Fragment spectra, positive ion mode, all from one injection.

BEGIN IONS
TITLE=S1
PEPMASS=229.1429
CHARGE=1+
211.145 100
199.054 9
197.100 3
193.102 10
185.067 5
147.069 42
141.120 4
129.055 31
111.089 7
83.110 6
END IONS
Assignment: Ion formula probably C12H21O4+. A better scan would help confirm this. Much of the strong signal is not assigned to this ion. Retention 8.6 min.

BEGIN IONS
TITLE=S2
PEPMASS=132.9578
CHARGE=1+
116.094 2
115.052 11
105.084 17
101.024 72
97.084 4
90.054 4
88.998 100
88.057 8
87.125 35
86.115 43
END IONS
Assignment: Reads as inorganic or metal-containing ion. A better scan would help confirm this. Retention 8.6 min.

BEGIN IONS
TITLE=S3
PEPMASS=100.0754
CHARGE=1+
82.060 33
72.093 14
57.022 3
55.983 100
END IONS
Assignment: Ion formula probably C5H10NO+. A better scan would help confirm this. Much of the strong signal is not assigned to this ion. Retention 8.6 min.

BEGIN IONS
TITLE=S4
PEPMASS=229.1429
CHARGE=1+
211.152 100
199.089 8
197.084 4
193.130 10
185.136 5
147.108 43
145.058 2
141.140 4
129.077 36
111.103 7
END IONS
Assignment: Ion formula C12H21O4+; adduct and structure open. A better scan would help confirm this. Much of the strong signal is not assigned to this ion. Retention 8.6 min.

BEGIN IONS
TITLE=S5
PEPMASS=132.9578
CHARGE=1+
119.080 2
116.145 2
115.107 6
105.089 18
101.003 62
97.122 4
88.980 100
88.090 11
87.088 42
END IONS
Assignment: Reads as inorganic or metal-containing ion. A better scan would help confirm this. Retention 8.6 min.

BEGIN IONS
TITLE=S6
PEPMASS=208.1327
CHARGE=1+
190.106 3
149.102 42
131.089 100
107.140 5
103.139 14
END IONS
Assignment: Ion formula probably C12H18NO2+. Much of the strong signal is not assigned to this ion. Retention 8.6 min.

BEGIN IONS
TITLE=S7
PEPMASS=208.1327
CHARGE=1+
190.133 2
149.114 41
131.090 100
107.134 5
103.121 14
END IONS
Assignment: Ion formula probably C12H18NO2+. A better scan would help confirm this. Much of the strong signal is not assigned to this ion. Retention 8.6 min.

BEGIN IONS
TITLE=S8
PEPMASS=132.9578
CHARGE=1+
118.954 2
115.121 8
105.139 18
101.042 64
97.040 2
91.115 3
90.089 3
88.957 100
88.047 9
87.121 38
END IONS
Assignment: Reads as inorganic or metal-containing ion. A better scan would help confirm this. Retention 8.6 min.

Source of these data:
Species: Homo sapiens
Instrument: LTQ Orbitrap Velos (Thermo Scientific)
Sample: material: maternal plasma
Project: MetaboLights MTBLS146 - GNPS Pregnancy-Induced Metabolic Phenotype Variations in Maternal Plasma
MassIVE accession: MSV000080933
